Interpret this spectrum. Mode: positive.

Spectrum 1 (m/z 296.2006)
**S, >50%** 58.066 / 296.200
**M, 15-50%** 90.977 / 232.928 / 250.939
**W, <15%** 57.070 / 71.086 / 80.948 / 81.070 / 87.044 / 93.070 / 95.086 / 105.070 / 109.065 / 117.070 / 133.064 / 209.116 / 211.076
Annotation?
Ion formula probably C20H26NO+. tR 2.6 min.

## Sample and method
Species: Homo sapiens
Mass spectrometer: Q Exactive
Sample metadata: extract: ethanol-water (9:1); run type: standard; method: C18 reverse phase, positive ESI, Q Exactive
MassIVE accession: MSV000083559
